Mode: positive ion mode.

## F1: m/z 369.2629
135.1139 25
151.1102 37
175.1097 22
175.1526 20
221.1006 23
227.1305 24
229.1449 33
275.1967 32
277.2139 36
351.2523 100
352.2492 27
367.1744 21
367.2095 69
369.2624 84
Mass differences fit H2O to 351.2523. Main product ions: 351.2523 C21H35O4+, 229.1449 C12H21O4+. Tentative composition C21H37O5+. Much of the strong signal is not assigned to this ion. tR 4.3 min.

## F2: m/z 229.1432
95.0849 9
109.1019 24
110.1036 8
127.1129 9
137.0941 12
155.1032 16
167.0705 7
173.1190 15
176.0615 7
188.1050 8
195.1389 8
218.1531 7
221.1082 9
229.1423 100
Assigned ions: 167.0705 C9H11O3+, 109.1019 C8H13+, 95.0849 C7H11+. Tentative composition C12H21O4+. tR 4.3 min.

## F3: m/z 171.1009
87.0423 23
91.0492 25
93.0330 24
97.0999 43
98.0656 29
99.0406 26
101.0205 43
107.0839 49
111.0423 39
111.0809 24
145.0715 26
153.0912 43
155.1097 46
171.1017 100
Mass differences fit H2O to 153.0912, CH2O2 + H2O to 107.0839, C2H2O3 to 97.0999. Fragment formulas: 153.0912 C9H13O2+, 111.0809 C7H11O+, 93.0330 C6H5O+. Tentative composition C9H15O3+. Much of the strong signal is not assigned to this ion. tR 4.3 min.

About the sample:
Listed for the study as a whole: Homo sapiens, environmental samples
Mass spectrometer: maXis
Preparation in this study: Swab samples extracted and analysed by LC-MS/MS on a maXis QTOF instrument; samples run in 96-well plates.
Material: house floor surface
Project: Amazon skin and environmental samples
MassIVE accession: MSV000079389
